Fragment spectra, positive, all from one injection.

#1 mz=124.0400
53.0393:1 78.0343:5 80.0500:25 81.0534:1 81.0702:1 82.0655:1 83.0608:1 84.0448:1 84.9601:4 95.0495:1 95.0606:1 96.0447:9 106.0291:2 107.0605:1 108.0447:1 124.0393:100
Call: Tentatively nicotinic acid, O=C(O)c1cccnc1 or a related isomer (C6H5NO2, [M+H]+). Confidence 0.70. RT 2.5 min.
Annotated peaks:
- m/z 124.0393 precursor
- m/z 106.0291 C6H4NO+ (H2O lost)
- m/z 96.0447 C5H6NO+ (CO lost)
- m/z 80.0500 C5H6N+ (CO2 lost)
- m/z 78.0343 C5H4N+ (CH2O2 lost)
Structure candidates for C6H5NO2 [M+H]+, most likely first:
- nicotinic acid, O=C(O)c1cccnc1: 45%
- something else: 55%

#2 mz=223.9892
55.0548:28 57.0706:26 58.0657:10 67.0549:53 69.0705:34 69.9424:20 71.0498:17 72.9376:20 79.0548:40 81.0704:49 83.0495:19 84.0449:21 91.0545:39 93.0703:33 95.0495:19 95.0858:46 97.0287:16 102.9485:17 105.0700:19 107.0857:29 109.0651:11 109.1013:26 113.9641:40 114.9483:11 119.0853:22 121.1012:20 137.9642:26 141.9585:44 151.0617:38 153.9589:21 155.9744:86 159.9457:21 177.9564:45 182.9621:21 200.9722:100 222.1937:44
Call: Reads as inorganic or metal-containing ion. This scan alone may not settle the call. Confidence 0.71. RT 2.5 min.

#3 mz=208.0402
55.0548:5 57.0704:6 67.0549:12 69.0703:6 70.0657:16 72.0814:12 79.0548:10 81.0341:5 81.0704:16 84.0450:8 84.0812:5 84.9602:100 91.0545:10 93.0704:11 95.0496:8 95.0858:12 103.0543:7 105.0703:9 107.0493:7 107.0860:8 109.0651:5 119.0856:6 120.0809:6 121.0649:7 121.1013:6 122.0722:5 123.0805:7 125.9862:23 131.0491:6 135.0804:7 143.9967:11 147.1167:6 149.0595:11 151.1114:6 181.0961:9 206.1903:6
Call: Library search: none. No formula scored well. Low-mass fragments fit 131.0491 C9H7O+, 84.0450 C4H6NO+, 72.0814 C4H10N+, 70.0657 C4H8N+, 57.0704 C4H9+. Possible markers: 70.0657 (proline immonium). RT 2.5 min.

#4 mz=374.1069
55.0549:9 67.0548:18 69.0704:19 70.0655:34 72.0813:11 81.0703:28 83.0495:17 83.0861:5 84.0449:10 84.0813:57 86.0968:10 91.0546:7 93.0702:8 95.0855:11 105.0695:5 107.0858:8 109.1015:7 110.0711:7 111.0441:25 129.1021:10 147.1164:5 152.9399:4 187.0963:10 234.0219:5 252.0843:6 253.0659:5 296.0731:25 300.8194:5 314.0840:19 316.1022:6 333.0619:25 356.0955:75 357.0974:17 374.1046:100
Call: Ion C13H21NNaO10+, likely [M+Na]+ of C13H21NO10; structure open. This scan alone may not settle the call. Confidence 0.70. RT 2.6 min.
Annotated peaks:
- m/z 374.1046 precursor
- m/z 356.0955 C13H19NNaO9+ (H2O lost)
- m/z 252.0843 C10H15NNaO5+
- m/z 234.0219 C5H9NNaO8+
- m/z 187.0963 C9H15O4+
- m/z 147.1164 C11H15+
- m/z 111.0441 C6H7O2+
- m/z 109.1015 C8H13+
- m/z 107.0858 C8H11+
- m/z 105.0695 C8H9+
- m/z 95.0855 C7H11+
- m/z 93.0702 C7H9+
- m/z 91.0546 C7H7+
- m/z 86.0968 C5H12N+
- m/z 84.0813 C5H10N+
- m/z 84.0449 C4H6NO+
- m/z 83.0861 C6H11+
- m/z 83.0495 C5H7O+
- m/z 81.0703 C6H9+
- m/z 72.0813 C4H10N+
- m/z 70.0655 C4H8N+
- m/z 69.0704 C5H9+
- m/z 67.0548 C5H7+
- m/z 55.0549 C4H7+
Structure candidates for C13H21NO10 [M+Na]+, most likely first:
- N-Acetyl-9-O-acetylneuraminic acid, CC(=O)NC1C(O)CC(O)(C(=O)O)OC1C(O)C(O)COC(C)=O: 12%
- CC(=O)NC1C(OC(C)=O)CC(O)(C(=O)O)OC1C(O)C(O)CO: 6%
- CC(=O)N(C(C)=O)C1C(O)CC(O)(C(=O)O)OC1C(O)C(O)CO: 3%
- something else: 79%

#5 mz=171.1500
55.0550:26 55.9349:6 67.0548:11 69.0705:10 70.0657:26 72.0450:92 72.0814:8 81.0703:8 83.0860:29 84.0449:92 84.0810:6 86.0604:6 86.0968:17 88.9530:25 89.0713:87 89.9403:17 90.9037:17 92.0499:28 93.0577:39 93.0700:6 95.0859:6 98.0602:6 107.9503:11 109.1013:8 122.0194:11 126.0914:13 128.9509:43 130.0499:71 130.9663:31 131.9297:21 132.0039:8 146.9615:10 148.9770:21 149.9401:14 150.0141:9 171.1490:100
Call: Ion formula probably C9H19N2O+. Confidence 0.57. RT 2.6 min.
Annotated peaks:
- m/z 171.1490 precursor
- m/z 126.0914 C7H12NO+ (C2H7N lost)
- m/z 109.1013 C8H13+ (CH6N2O lost)
- m/z 98.0602 C5H8NO+ (C4H11N lost)
- m/z 95.0859 C7H11+ (C2H8N2O lost)
- m/z 93.0700 C7H9+ (C2H10N2O lost)
- m/z 93.0577 C6H7N+•
- m/z 92.0499 C6H6N+ (C3H13NO lost)
- m/z 89.0713 C3H9N2O+ (C6H10 lost)
- m/z 86.0968 C5H12N+ (C4H7NO lost)
- m/z 86.0604 C4H8NO+ (C5H11N lost)
- m/z 84.0810 C5H10N+ (C4H9NO lost)
- m/z 84.0449 C4H6NO+ (C5H13N lost)
- m/z 83.0860 C6H11+ (C3H8N2O lost)
- m/z 81.0703 C6H9+ (C3H10N2O lost)
- m/z 72.0814 C4H10N+ (C5H9NO lost)
- m/z 72.0450 C3H6NO+ (C6H13N lost)
- m/z 70.0657 C4H8N+
- m/z 69.0705 C5H9+
- m/z 67.0548 C5H7+
- m/z 55.0550 C4H7+

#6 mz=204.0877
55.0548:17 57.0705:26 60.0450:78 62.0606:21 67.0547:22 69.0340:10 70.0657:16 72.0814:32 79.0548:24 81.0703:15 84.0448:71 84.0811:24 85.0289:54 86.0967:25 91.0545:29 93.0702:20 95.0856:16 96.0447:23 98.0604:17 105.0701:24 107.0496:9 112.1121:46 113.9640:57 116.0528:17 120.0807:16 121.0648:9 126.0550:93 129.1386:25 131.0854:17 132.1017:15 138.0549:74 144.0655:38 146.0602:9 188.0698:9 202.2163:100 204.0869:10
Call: Ion C8H14NO5+, likely [M+H-H2O]+ of C8H15NO6; structure open. This scan alone may not settle the call. Confidence 0.76. RT 2.6 min.
Annotated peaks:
- m/z 204.0869 precursor
- m/z 144.0655 C6H10NO3+ (C2H4O2 lost)
- m/z 138.0549 C7H8NO2+ (CH6O3 lost)
- m/z 132.1017 C6H14NO2+ (C2O3 lost)
- m/z 126.0550 C6H8NO2+ (C2H6O3 lost)
- m/z 107.0496 C7H7O+ (CH7NO4 lost)
- m/z 98.0604 C5H8NO+
- m/z 96.0447 C5H6NO+
- m/z 95.0856 C7H11+
- m/z 93.0702 C7H9+
- m/z 91.0545 C7H7+
- m/z 86.0967 C5H12N+
- m/z 85.0289 C4H5O2+
- m/z 84.0811 C5H10N+
- m/z 84.0448 C4H6NO+
- m/z 81.0703 C6H9+
- m/z 79.0548 C6H7+
- m/z 72.0814 C4H10N+
- m/z 70.0657 C4H8N+
- m/z 69.0340 C4H5O+
- m/z 67.0547 C5H7+
- m/z 62.0606 C2H8NO+
- m/z 60.0450 C2H6NO+
- m/z 57.0705 C4H9+
- m/z 55.0548 C4H7+
Structure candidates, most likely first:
- N-acetylglucosamine, CC(=O)NC1C(O)OC(CO)C(O)C1O as [M+H-H2O]+: 44%
- CC1=NC2C(O1)OC(CO)C(O)C2O as [M+H]+: 5%
- N-Acetyl-D-Mannosamine, CC(=O)NC(C=O)C(O)C(O)C(O)CO as [M+H-H2O]+: 4%
- N-Acetyl-glucopyranosylamine, CC(=O)NC1OC(CO)C(O)C(O)C1O as [M+H-H2O]+: 4%
- 2-Acetamidoglucal, CC(=O)NC1=COC(CO)C(O)C1O as [M+H]+: 3%
- something else: 40%

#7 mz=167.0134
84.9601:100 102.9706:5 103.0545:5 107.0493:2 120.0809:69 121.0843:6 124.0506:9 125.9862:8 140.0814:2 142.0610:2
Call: Probably not a sample metabolite as such: calcium adduct ion, CaC5H7N2O2+. This scan alone may not settle the call. Confidence 0.81. RT 2.6 min.

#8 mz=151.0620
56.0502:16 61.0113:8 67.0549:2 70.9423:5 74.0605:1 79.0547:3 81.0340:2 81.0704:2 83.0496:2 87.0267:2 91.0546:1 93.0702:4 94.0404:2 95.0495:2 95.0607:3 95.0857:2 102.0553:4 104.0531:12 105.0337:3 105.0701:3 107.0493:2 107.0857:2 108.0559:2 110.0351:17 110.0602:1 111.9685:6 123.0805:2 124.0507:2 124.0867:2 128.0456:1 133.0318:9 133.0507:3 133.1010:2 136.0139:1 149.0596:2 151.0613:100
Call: The ion is C6H7N4O+. RT 2.6 min.

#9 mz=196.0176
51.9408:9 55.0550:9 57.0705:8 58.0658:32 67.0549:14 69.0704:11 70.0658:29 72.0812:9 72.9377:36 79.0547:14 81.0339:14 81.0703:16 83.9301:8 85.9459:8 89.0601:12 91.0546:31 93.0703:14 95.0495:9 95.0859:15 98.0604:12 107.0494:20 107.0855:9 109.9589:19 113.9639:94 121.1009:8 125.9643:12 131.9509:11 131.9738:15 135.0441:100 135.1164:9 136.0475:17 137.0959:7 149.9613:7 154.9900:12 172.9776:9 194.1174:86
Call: Reads as inorganic or metal-containing ion. This scan alone may not settle the call. Confidence 0.78. RT 2.6 min.

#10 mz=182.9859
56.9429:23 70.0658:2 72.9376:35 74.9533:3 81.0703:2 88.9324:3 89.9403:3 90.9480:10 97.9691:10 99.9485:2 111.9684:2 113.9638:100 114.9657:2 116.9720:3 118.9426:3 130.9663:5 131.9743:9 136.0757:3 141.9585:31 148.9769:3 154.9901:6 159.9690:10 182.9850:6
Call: Reads as inorganic or metal-containing ion. Confidence 0.80. RT 2.6 min.

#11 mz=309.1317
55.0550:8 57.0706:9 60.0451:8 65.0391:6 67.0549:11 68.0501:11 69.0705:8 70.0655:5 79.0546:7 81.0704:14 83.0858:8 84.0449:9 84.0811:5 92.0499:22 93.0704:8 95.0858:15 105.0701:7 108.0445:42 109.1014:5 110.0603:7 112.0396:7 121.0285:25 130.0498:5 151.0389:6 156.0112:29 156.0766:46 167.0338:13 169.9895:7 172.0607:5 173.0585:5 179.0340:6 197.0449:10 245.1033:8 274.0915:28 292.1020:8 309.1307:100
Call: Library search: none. No formula scored well. Low-mass fragments fit 172.0607 C7H10NO4+, 156.0766 C6H10N3O2+, 151.0389 C8H7O3+, 130.0498 C5H8NO3+, 112.0396 C5H6NO2+, 110.0603 C6H8NO+, 109.1014 C8H13+, 108.0445 C6H6NO+, 105.0701 C8H9+, 95.0858 C7H11+, 93.0704 C7H9+, 92.0499 C6H6N+, 84.0811 C5H10N+, 84.0449 C4H6NO+, 83.0858 C6H11+, 81.0704 C6H9+, 79.0546 C6H7+, 70.0655 C4H8N+, 69.0705 C5H9+, 68.0501 C4H6N+, 67.0549 C5H7+, 65.0391 C5H5+, 60.0451 C2H6NO+. Possible markers: 84.0449 (glutamate or glutamine fragment). RT 2.6 min.

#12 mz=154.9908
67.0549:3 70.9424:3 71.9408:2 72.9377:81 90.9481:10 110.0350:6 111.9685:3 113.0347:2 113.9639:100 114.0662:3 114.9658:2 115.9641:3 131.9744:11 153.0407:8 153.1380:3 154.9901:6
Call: Reads as inorganic or metal-containing ion. Confidence 0.80. RT 2.6 min.

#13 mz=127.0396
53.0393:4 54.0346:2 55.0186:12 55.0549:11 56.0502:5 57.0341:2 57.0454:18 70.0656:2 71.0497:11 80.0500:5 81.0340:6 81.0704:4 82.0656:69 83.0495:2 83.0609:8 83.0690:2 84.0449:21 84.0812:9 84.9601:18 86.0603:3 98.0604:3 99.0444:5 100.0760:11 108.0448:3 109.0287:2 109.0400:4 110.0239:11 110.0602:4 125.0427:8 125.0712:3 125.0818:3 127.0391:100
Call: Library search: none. No formula scored well. Low-mass fragments fit 99.0444 C5H7O2+, 81.0340 C5H5O+, 71.0497 C4H7O+. RT 2.6 min.

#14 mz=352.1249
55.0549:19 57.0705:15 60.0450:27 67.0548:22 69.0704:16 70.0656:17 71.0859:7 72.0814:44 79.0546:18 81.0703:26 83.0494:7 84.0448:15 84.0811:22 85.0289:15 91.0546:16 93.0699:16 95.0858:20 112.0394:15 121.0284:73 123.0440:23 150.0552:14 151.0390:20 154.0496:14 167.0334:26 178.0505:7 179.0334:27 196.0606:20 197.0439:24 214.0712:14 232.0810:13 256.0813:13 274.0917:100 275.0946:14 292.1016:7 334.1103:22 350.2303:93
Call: Ion C13H22NO10+, likely [M+H]+ of C13H21NO10; structure open. Confidence 0.78. RT 2.6 min.
Annotated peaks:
- m/z 256.0813 C11H14NO6+ (C2H8O4 lost)
- m/z 214.0712 C9H12NO5+
- m/z 179.0334 C9H7O4+
- m/z 178.0505 C9H8NO3+
- m/z 167.0334 C8H7O4+
- m/z 154.0496 C7H8NO3+
- m/z 151.0390 C8H7O3+
- m/z 150.0552 C8H8NO2+
- m/z 123.0440 C7H7O2+
- m/z 121.0284 C7H5O2+
- m/z 112.0394 C5H6NO2+
- m/z 95.0858 C7H11+
- m/z 93.0699 C7H9+
- m/z 91.0546 C7H7+
- m/z 85.0289 C4H5O2+
- m/z 84.0811 C5H10N+
- m/z 84.0448 C4H6NO+
- m/z 83.0494 C5H7O+
- m/z 81.0703 C6H9+
- m/z 79.0546 C6H7+
- m/z 72.0814 C4H10N+
- m/z 71.0859 C5H11+
- m/z 70.0656 C4H8N+
- m/z 69.0704 C5H9+
- m/z 67.0548 C5H7+
- m/z 60.0450 C2H6NO+
- m/z 57.0705 C4H9+
- m/z 55.0549 C4H7+
Structure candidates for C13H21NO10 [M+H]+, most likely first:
- N-Acetyl-9-O-acetylneuraminic acid, CC(=O)NC1C(O)CC(O)(C(=O)O)OC1C(O)C(O)COC(C)=O: 11%
- CC(=O)NC1C(OC(C)=O)CC(O)(C(=O)O)OC1C(O)C(O)CO: 6%
- CC(=O)NC1C(O)CC(OC(C)=O)(C(=O)O)OC1C(O)C(O)CO: 3%
- something else: 80%

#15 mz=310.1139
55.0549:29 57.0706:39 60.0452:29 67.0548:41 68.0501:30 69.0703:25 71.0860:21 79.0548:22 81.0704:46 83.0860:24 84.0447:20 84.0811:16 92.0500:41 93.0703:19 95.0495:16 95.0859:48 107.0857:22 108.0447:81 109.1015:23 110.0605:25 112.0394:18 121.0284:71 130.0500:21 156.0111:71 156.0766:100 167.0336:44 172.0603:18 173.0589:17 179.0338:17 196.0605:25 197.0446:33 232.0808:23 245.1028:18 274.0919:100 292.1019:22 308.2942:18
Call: Tentatively N-acetylneuraminate, CC(=O)NC1C(O)CC(O)(C(=O)O)OC1C(O)C(O)CO or a related isomer (C11H19NO9, [M+H]+). Confidence 0.60. RT 2.6 min.
Annotated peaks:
- m/z 274.0919 C11H16NO7+ (2 H2O lost)
- m/z 197.0446 C9H9O5+
- m/z 196.0605 C9H10NO4+
- m/z 179.0338 C9H7O4+
- m/z 172.0603 C7H10NO4+
- m/z 167.0336 C8H7O4+
- m/z 130.0500 C5H8NO3+
- m/z 121.0284 C7H5O2+
- m/z 112.0394 C5H6NO2+
- m/z 110.0605 C6H8NO+
- m/z 109.1015 C8H13+
- m/z 108.0447 C6H6NO+
- m/z 107.0857 C8H11+
- m/z 95.0859 C7H11+
- m/z 95.0495 C6H7O+
- m/z 93.0703 C7H9+
- m/z 92.0500 C6H6N+
- m/z 84.0811 C5H10N+
- m/z 84.0447 C4H6NO+
- m/z 83.0860 C6H11+
- m/z 81.0704 C6H9+
- m/z 79.0548 C6H7+
- m/z 71.0860 C5H11+
- m/z 69.0703 C5H9+
- m/z 68.0501 C4H6N+
- m/z 67.0548 C5H7+
- m/z 60.0452 C2H6NO+
- m/z 57.0706 C4H9+
- m/z 55.0549 C4H7+
Structure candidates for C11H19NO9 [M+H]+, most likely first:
- N-acetylneuraminate, CC(=O)NC1C(O)CC(O)(C(=O)O)OC1C(O)C(O)CO: 21%
- Aceneuramic acid, CC(=O)NC(C(O)CC(=O)C(=O)O)C(O)C(O)C(O)CO: 14%
- CC(=O)NC1C(O)CC(O)(OC=O)OC1C(O)C(O)CO: 6%
- CC(=O)NC(C(O)C(O)CO)C1OC(O)(C(=O)O)CC1O: 6%
- CC(=O)NC1C(C(=O)O)OC(C(O)C(O)CO)C(O)C1O: 5%
- something else: 48%

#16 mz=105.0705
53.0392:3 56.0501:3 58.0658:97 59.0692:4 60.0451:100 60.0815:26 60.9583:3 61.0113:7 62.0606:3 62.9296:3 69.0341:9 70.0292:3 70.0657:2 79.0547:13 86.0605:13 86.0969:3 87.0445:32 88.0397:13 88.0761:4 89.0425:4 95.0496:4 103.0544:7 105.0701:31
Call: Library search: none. No formula scored well. Low-mass fragments fit 103.0544 C8H7+, 79.0547 C6H7+. RT 2.7 min.

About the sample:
Acquired on: Q Exactive Plus
Run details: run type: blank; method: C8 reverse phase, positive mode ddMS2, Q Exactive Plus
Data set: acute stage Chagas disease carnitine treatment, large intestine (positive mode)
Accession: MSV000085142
